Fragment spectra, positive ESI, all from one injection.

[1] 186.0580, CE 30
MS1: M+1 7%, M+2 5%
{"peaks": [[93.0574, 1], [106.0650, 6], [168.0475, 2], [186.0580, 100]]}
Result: Ion formula probably C8H12NO2S+. The call may need more than this one scan. Retention 3.1 min.
Peaks:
  m/z 93.0574 C6H7N+•
  m/z 106.0650 C7H8N+
  m/z 168.0475 C8H10NOS+
  m/z 186.0580 C8H12NO2S+ precursor

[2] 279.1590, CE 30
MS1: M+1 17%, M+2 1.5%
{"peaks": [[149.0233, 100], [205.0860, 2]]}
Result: Likely formula C16H22O4 ([M+H]+, ion C16H23O4+). Retention 3.1 min.
Peaks:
  m/z 149.0233 C8H5O3+
Chance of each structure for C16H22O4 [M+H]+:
  Dibutyl phthalate, CCCCOC(=O)c1ccccc1C(=O)OCCCC, p=44%
  Diisobutyl phthalate, CC(C)COC(=O)c1ccccc1C(=O)OCC(C)C, p=10%
  Octyl hydrogen phthalate, CCCCCCCCOC(=O)c1ccccc1C(=O)O, p=6%
  something else, p=40%

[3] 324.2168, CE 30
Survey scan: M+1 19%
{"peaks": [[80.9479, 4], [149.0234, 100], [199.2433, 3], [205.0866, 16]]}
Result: Likely formula C18H26O4 ([M+NH4]+, ion C18H30NO4+). Likely class: Benzene and substituted derivatives. Retention 3.2 min.
Peaks:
  m/z 149.0234 C8H5O3+
Chance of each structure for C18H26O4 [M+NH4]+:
  1-O-butyl 2-O-hexyl benzene-1,2-dicarboxylate, CCCCCCOC(=O)c1ccccc1C(=O)OCCCC, p=12%
  something else, p=88%

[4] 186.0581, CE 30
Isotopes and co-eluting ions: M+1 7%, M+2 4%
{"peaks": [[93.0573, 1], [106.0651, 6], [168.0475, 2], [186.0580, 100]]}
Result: Ion formula probably C8H12NO2S+. The call may need more than this one scan. Retention 3.2 min.
Peaks:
  m/z 93.0573 C6H7N+•
  m/z 106.0651 C7H8N+
  m/z 168.0475 C8H10NOS+
  m/z 186.0580 C8H12NO2S+ precursor

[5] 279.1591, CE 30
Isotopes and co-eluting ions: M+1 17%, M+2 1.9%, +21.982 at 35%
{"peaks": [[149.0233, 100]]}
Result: [M+H]+ of C16H22O4; a weak lead is Dibutyl phthalate, CCCCOC(=O)c1ccccc1C(=O)OCCCC or something close to it. Likely class: Benzene and substituted derivatives. Retention 3.2 min.
Peaks:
  m/z 149.0233 C8H5O3+
Chance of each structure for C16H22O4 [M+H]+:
  Dibutyl phthalate, CCCCOC(=O)c1ccccc1C(=O)OCCCC, p=44%
  Diisobutyl phthalate, CC(C)COC(=O)c1ccccc1C(=O)OCC(C)C, p=5%
  Octyl hydrogen phthalate, CCCCCCCCOC(=O)c1ccccc1C(=O)O, p=5%
  something else, p=46%

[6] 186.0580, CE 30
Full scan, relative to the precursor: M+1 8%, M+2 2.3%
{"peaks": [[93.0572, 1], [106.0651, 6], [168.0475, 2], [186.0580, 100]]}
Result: Ion formula probably C8H12NO2S+. The call may need more than this one scan. Retention 3.1 min.
Peaks:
  m/z 93.0572 C6H7N+•
  m/z 106.0651 C7H8N+
  m/z 168.0475 C8H10NOS+
  m/z 186.0580 C8H12NO2S+ precursor

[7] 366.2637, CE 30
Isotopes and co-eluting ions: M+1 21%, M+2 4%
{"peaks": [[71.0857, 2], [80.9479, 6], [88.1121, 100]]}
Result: Ion formula probably C21H36NO4+. Retention 3.1 min.
Peaks:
  m/z 88.1121 C5H14N+

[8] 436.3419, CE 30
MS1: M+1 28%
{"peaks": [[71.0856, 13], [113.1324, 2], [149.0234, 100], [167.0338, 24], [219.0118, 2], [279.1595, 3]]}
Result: Likely formula C26H42O4 ([M+NH4]+, ion C26H46NO4+). Retention 3.2 min.
Peaks:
  m/z 71.0856 C5H11+
  m/z 149.0234 C8H5O3+
  m/z 167.0338 C8H7O4+
Chance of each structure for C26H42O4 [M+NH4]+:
  Dinonyl phthalate, CCCCCCCCCOC(=O)c1ccccc1C(=O)OCCCCCCCCC, p=11%
  Octyl decyl phthalate, CCCCCCCCCCOC(=O)c1ccccc1C(=O)OCCCCCCCC, p=5%
  1-O-heptyl 2-O-undecyl benzene-1,2-dicarboxylate, CCCCCCCCCCCOC(=O)c1ccccc1C(=O)OCCCCCCC, p=4%
  bis(2-ethylheptyl) benzene-1,2-dicarboxylate, CCCCCC(CC)COC(=O)c1ccccc1C(=O)OCC(CC)CCCCC, p=3%
  something else, p=77%

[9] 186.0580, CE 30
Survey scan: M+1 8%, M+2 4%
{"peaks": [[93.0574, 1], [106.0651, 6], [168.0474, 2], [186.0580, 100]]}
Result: Ion formula probably C8H12NO2S+. The call may need more than this one scan. Retention 3.2 min.
Peaks:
  m/z 93.0574 C6H7N+•
  m/z 106.0651 C7H8N+
  m/z 168.0474 C8H10NOS+
  m/z 186.0580 C8H12NO2S+ precursor

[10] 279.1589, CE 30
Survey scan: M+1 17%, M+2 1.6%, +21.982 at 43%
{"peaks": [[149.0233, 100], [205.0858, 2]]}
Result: [M+H]+ of C16H22O4; a weak lead is Dibutyl phthalate, CCCCOC(=O)c1ccccc1C(=O)OCCCC or something close to it. Retention 3.1 min.
Peaks:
  m/z 149.0233 C8H5O3+
Chance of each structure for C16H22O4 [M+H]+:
  Dibutyl phthalate, CCCCOC(=O)c1ccccc1C(=O)OCCCC, p=44%
  Diisobutyl phthalate, CC(C)COC(=O)c1ccccc1C(=O)OCC(C)C, p=6%
  Octyl hydrogen phthalate, CCCCCCCCOC(=O)c1ccccc1C(=O)O, p=5%
  something else, p=45%

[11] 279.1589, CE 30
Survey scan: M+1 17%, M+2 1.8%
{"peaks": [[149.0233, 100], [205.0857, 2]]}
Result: [M+H]+ of C16H22O4; a weak lead is Dibutyl phthalate, CCCCOC(=O)c1ccccc1C(=O)OCCCC or something close to it. Retention 3.1 min.
Peaks:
  m/z 149.0233 C8H5O3+
Chance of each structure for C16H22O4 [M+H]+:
  Dibutyl phthalate, CCCCOC(=O)c1ccccc1C(=O)OCCCC, p=44%
  Diisobutyl phthalate, CC(C)COC(=O)c1ccccc1C(=O)OCC(C)C, p=6%
  Octyl hydrogen phthalate, CCCCCCCCOC(=O)c1ccccc1C(=O)O, p=5%
  something else, p=45%

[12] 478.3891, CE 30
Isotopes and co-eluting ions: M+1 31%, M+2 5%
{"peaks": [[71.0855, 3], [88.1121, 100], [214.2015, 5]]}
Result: Ion formula probably C29H52NO4+. Likely class: Steroids and steroid derivatives. Retention 3.2 min.
Peaks:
  m/z 88.1121 C5H14N+

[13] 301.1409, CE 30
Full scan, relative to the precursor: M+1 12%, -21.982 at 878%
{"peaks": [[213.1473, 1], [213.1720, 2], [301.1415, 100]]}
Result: The ion is C16H22NaO4+. A better scan would help confirm this. Retention 3.2 min.

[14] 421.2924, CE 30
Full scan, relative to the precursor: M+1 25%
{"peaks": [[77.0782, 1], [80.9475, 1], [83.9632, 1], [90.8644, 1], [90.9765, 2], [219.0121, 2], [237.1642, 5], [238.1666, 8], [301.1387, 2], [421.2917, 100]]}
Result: Ion formula probably C23H42NaO5+. A better scan would help confirm this. Retention 3.2 min.

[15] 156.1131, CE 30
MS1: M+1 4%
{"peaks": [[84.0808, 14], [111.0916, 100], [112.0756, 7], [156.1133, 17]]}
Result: Likely formula C7H13N3O ([M+H]+, ion C7H14N3O+). Retention 3.2 min.
Peaks:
  m/z 84.0808 C5H10N+
  m/z 111.0916 C6H11N2+
  m/z 112.0756 C6H10NO+
  m/z 156.1133 C7H14N3O+ precursor

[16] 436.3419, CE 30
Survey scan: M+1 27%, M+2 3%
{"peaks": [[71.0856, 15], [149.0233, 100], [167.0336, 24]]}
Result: Likely formula C26H42O4 ([M+NH4]+, ion C26H46NO4+). Likely class: Benzene and substituted derivatives. Retention 3.2 min.
Peaks:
  m/z 71.0856 C5H11+
  m/z 149.0233 C8H5O3+
  m/z 167.0336 C8H7O4+
Chance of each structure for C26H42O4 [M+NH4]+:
  Dinonyl phthalate, CCCCCCCCCOC(=O)c1ccccc1C(=O)OCCCCCCCCC, p=11%
  Octyl decyl phthalate, CCCCCCCCCCOC(=O)c1ccccc1C(=O)OCCCCCCCC, p=5%
  1-O-heptyl 2-O-undecyl benzene-1,2-dicarboxylate, CCCCCCCCCCCOC(=O)c1ccccc1C(=O)OCCCCCCC, p=4%
  bis(2-ethylheptyl) benzene-1,2-dicarboxylate, CCCCCC(CC)COC(=O)c1ccccc1C(=O)OCC(CC)CCCCC, p=3%
  something else, p=77%

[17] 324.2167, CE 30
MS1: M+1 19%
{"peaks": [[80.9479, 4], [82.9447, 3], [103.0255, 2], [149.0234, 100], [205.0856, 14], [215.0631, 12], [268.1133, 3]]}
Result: Likely formula C18H26O4 ([M+NH4]+, ion C18H30NO4+). Retention 3.1 min.
Peaks:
  m/z 149.0234 C8H5O3+
Chance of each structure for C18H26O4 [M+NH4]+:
  1-O-butyl 2-O-hexyl benzene-1,2-dicarboxylate, CCCCCCOC(=O)c1ccccc1C(=O)OCCCC, p=12%
  something else, p=88%

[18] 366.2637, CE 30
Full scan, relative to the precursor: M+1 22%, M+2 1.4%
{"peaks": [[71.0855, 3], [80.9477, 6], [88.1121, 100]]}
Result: Ion formula probably C21H36NO4+. Retention 3.2 min.
Peaks:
  m/z 88.1121 C5H14N+

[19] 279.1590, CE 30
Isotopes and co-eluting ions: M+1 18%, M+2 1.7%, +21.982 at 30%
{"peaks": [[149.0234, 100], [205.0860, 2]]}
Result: Likely formula C16H22O4 ([M+H]+, ion C16H23O4+). Likely class: Benzene and substituted derivatives. Retention 3.2 min.
Peaks:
  m/z 149.0234 C8H5O3+
Chance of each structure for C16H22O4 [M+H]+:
  Dibutyl phthalate, CCCCOC(=O)c1ccccc1C(=O)OCCCC, p=44%
  Diisobutyl phthalate, CC(C)COC(=O)c1ccccc1C(=O)OCC(C)C, p=10%
  Octyl hydrogen phthalate, CCCCCCCCOC(=O)c1ccccc1C(=O)O, p=7%
  something else, p=39%

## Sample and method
Organism: Homo sapiens
Mass spectrometer: Thermo Q Exactive HF hybrid Orbitrap
Run details: treatment: fatty acid supplementation; genotype: HADHA mutant; material: iPSC-derived cardiomyocytes; mass range: lowmz; method: reversed phase C18, positive mode; time: 6 days
Dataset: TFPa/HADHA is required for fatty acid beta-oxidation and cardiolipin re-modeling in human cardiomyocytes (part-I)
